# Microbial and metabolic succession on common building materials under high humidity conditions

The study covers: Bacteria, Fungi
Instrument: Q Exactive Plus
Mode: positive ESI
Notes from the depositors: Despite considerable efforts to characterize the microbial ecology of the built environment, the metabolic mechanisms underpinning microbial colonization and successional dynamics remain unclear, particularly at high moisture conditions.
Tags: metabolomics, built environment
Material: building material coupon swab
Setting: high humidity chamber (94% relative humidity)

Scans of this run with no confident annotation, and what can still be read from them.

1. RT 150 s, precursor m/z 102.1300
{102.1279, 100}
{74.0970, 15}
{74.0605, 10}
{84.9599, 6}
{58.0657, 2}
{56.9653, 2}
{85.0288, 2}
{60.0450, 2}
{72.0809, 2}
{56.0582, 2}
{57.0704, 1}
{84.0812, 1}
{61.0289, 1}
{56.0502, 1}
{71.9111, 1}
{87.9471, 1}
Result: Ion C6H16N+, likely [M+H]+ of C6H15N; structure open.

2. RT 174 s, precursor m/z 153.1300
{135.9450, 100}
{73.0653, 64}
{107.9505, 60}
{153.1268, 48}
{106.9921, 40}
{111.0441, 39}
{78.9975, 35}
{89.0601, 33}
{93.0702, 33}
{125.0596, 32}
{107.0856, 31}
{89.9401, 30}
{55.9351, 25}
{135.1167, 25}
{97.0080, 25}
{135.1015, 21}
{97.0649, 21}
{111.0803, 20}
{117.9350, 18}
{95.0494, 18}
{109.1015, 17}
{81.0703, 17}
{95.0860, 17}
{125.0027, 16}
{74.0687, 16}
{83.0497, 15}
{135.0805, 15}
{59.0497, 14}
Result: Unknown.

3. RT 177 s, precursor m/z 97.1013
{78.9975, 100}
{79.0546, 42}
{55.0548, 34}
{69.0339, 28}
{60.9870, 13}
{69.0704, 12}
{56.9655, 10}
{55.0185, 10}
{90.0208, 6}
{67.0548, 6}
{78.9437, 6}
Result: Tentative composition C7H13+. The call may need more than this one scan.

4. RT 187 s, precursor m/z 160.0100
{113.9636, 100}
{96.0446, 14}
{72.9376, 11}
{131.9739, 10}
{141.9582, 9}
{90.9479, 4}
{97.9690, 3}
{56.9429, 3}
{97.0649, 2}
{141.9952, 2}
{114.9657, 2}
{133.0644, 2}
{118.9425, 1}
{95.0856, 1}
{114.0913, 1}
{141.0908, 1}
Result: Reads as inorganic or metal-containing ion.

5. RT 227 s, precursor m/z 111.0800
{69.0704, 100} (C5H9+ (loss of C2H2O))
{111.0804, 82} (C7H11O+ (precursor))
{93.0703, 25} (C7H9+ (loss of H2O))
{55.0549, 23} (C4H7+ (loss of C3H4O))
{96.0446, 21}
{88.0045, 18}
{91.0545, 13}
{97.0097, 8}
{95.0493, 6} (C6H7O+ (loss of CH4))
{56.9653, 5}
{89.0024, 5}
{67.0549, 4} (C5H7+ (loss of C2H4O))
{83.0858, 4} (C6H11+ (loss of CO))
{70.0739, 4}
{79.0182, 4}
{83.0497, 4}
{55.0185, 4}
{94.0653, 4}
{70.9423, 3}
{81.9806, 3}
{73.0655, 3}
{69.0340, 2}
Result: Ion C7H11O+, likely [M+H]+ of C7H10O; structure open. Class: Organooxygen compounds.
Candidates for C7H10O [M+H]+, with the chance of each: hepta-3,5-dien-2-one, CC=CC=CC(C)=O, p=0.12; 4-methylhexa-3,5-dien-2-one, C=CC(C)=CC(C)=O, p=0.06; none of these, p=0.82

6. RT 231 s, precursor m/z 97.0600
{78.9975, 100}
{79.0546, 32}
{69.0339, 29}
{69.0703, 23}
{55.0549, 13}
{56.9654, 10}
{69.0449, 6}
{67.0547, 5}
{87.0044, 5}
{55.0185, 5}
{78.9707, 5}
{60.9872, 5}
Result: Unassigned.

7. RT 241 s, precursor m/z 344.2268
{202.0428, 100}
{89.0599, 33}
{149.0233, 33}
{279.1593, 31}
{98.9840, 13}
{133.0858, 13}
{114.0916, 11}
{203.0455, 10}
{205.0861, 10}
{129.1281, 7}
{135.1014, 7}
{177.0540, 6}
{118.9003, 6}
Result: Tentative composition C14H34NO8+. Some main peaks are unassigned, so the spectrum may be mixed.

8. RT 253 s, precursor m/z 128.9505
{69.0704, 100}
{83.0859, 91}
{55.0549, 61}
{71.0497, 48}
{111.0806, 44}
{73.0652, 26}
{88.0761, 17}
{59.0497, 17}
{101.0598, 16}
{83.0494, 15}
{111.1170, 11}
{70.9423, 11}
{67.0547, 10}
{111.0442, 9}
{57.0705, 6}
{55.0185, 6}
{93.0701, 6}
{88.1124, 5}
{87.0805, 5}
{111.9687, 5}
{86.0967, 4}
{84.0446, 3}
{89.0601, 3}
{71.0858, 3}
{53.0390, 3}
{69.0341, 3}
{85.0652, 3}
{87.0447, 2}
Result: Unknown.

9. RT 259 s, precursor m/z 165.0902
{73.0653, 100} (C4H9O+ (loss of C6H4O))
{118.9426, 59}
{90.9480, 53}
{59.0498, 37} (C3H7O+ (loss of C7H6O))
{72.9377, 35}
{165.0916, 33} (C10H13O2+ (precursor))
{137.0961, 23} (C9H13O+ (loss of CO))
{119.0856, 12} (C9H11+ (loss of CH2O2))
{123.0804, 11} (C8H11O+ (loss of C2H2O))
{147.0807, 10} (C10H11O+ (loss of H2O))
{87.0444, 10} (C4H7O2+ (loss of C6H6))
{146.9375, 9}
{84.9602, 9}
{109.1019, 9} (C8H13+ (loss of C2O2))
{147.1167, 8}
{136.9530, 7}
{89.0602, 7}
{81.0703, 7} (C6H9+ (loss of C4H4O2))
{90.0631, 7}
{142.9669, 7}
{103.0755, 6}
{58.0740, 6}
{74.9534, 6}
{162.1031, 5}
{55.0547, 4}
Result: Ion C10H13O2+, likely [M+H]+ of C10H12O2; structure open.
Candidates for C10H12O2 [M+H]+, with the chance of each: CC1=C2CCC(C)C=C2OC1=O, p=0.36; 3,3-dimethyl-6,6a-dihydro-1H-pentalene-2,5-dione, CC1(C)C(=O)CC2CC(=O)C=C21, p=0.04; none of these, p=0.60

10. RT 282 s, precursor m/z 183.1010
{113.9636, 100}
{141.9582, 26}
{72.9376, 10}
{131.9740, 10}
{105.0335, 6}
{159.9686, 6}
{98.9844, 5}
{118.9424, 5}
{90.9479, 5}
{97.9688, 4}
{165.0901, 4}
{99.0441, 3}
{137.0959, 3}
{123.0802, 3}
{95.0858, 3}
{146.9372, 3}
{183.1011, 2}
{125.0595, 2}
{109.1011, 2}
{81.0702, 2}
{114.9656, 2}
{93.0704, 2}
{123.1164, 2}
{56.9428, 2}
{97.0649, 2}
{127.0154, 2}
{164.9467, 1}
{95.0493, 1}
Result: Reads as inorganic or metal-containing ion.

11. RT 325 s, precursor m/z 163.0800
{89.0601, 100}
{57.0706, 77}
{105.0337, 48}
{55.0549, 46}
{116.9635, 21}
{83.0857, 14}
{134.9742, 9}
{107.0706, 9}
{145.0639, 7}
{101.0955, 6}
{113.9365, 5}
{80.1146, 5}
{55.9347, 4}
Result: Low-mass fragments fit 89.0601 C4H9O2+, 83.0857 C6H11+, 57.0706 C4H9+, 55.0549 C4H7+. Commonly read as 89.0601 (polyethylene glycol unit), though other structures fit.

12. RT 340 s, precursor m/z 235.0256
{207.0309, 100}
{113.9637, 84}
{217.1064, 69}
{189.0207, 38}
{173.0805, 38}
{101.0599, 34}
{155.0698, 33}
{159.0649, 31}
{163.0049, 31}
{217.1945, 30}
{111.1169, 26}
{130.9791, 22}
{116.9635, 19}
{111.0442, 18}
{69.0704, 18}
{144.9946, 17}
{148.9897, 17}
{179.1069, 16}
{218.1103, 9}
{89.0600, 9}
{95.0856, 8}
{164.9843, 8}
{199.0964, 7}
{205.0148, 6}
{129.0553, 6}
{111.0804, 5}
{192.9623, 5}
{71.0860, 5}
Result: Reads as iron adduct ion (FeC7H15O5+).

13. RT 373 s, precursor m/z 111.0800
{69.0704, 100} (C5H9+ (loss of C2H2O))
{111.0804, 83} (C7H11O+ (precursor))
{55.0550, 28} (C4H7+ (loss of C3H4O))
{93.0701, 26} (C7H9+ (loss of H2O))
{88.0045, 17}
{91.0544, 8}
{96.0445, 8}
{94.0654, 6}
{83.0860, 6} (C6H11+ (loss of CO))
{55.0185, 6} (C3H3O+ (loss of C4H8))
{67.0548, 5} (C5H7+ (loss of C2H4O))
{95.0496, 5} (C6H7O+ (loss of CH4))
{83.0494, 4} (C5H7O+ (loss of C2H4))
{79.0183, 4}
{89.0021, 4}
{97.0095, 4}
{70.9421, 4}
{70.0740, 3}
{83.0813, 3}
{108.0087, 3}
{56.0671, 3}
Result: Ion C7H11O+, likely [M+H]+ of C7H10O; structure open. Class: Organooxygen compounds.
Candidates for C7H10O [M+H]+, with the chance of each: hepta-3,5-dien-2-one, CC=CC=CC(C)=O, p=0.12; 4-methylhexa-3,5-dien-2-one, C=CC(C)=CC(C)=O, p=0.06; none of these, p=0.82

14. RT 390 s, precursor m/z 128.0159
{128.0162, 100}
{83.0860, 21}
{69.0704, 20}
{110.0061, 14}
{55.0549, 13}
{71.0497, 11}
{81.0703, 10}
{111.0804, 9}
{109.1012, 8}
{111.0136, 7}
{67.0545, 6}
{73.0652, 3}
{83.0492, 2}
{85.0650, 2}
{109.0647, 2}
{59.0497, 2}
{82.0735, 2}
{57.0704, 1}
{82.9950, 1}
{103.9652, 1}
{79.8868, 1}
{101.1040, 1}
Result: Composition C5H6NOS+; not identified further.

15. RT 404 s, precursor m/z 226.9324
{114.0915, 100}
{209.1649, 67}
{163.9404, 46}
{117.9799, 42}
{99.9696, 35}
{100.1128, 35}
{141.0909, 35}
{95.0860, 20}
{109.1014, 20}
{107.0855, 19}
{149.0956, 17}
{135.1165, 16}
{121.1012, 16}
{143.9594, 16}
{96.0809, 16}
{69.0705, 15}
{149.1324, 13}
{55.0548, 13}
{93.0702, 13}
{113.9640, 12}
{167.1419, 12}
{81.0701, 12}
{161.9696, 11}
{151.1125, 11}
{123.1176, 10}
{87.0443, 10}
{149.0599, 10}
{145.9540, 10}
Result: No confident match or formula.

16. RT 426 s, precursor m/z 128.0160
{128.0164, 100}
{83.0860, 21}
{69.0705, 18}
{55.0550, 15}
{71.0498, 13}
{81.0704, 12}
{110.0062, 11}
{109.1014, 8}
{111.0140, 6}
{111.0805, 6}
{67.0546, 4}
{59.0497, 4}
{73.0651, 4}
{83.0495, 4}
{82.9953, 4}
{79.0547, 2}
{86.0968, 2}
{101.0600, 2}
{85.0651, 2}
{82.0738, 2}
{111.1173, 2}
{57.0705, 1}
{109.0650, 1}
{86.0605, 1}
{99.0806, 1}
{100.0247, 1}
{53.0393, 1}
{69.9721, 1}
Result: Composition C5H6NOS+; not identified further.

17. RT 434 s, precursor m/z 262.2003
{127.0752, 100} (C7H11O2+ (loss of C6H17NO2))
{83.0496, 39} (C5H7O+ (loss of C8H21NO3))
{153.0908, 29}
{209.1533, 24} (C13H21O2+ (loss of 2 H2O + NH3))
{99.0444, 22} (C5H7O2+ (loss of C8H21NO2))
{133.1013, 16} (C10H13+ (loss of C3H15NO4))
{109.1014, 8} (C8H13+ (loss of C5H15NO4))
{99.0808, 6} (C6H11O+ (loss of C7H17NO3))
{109.0648, 6} (C7H9O+ (loss of C6H19NO3))
{173.1324, 6} (C13H17+ (loss of H11NO4))
{114.0918, 6}
{93.0703, 6} (C7H9+ (loss of C6H19NO4))
{191.1428, 6} (C13H19O+ (loss of H9NO3))
{81.0705, 5} (C6H9+ (loss of C7H19NO4))
{167.1071, 5} (C10H15O2+ (loss of C3H13NO2))
{123.0797, 5} (C8H11O+ (loss of C5H17NO3))
{217.0536, 5}
{191.8187, 4}
{246.0873, 4}
{191.0374, 4}
{71.0496, 4} (C4H7O+ (loss of C9H21NO3))
{230.2561, 3}
{219.7691, 3}
{69.0486, 3}
Result: Ion C13H28NO4+, likely [M+NH4]+ of C13H24O4; structure open.

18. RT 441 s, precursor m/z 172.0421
{144.0111, 100} (C5H6NO2S+ (loss of C2H4))
{130.9664, 17}
{109.1012, 16}
{96.0447, 16} (C5H6NO+ (loss of C2H4OS))
{69.0705, 14} (C5H9+ (loss of C2HNO2S))
{95.0857, 11}
{67.0548, 11} (C5H7+ (loss of C2H3NO2S))
{107.0857, 10}
{172.0416, 9} (C7H10NO2S+ (precursor))
{126.0002, 9} (C5H4NOS+ (loss of C2H6O))
{153.1275, 8}
{125.0962, 7}
{83.0860, 7}
{93.0704, 7} (C7H9+ (loss of HNO2S))
{97.0654, 7} (C6H9O+ (loss of CHNOS))
{148.9770, 6}
{98.0061, 6} (C4H4NS+ (loss of C3H6O2))
{135.1171, 5}
{155.1068, 5}
{131.9296, 5}
{153.0907, 5}
{81.0705, 5} (C6H9+ (loss of CHNO2S))
{89.9400, 4}
{55.0549, 3}
{71.0498, 3}
{72.0449, 3}
{107.9506, 3}
{125.1321, 2}
Result: Ion C7H10NO2S+, likely [M+H]+ of C7H9NO2S; structure open.

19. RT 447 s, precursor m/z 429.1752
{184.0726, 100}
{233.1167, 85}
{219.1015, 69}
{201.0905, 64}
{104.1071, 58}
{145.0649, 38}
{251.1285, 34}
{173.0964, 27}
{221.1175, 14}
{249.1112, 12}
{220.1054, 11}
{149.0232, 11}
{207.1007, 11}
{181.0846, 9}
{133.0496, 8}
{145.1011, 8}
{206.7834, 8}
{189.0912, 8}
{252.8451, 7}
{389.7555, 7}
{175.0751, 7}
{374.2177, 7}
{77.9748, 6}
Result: Precursor loses C6H12O6 to 249.1112. Low-mass fragments fit 145.1011 C11H13+, 104.1071 C5H14NO+. Commonly read as 104.1071 (choline), though other structures fit. Ranked ion formulas (unconfirmed): C21H25N4O6+ (score 0.33, explains 92%).
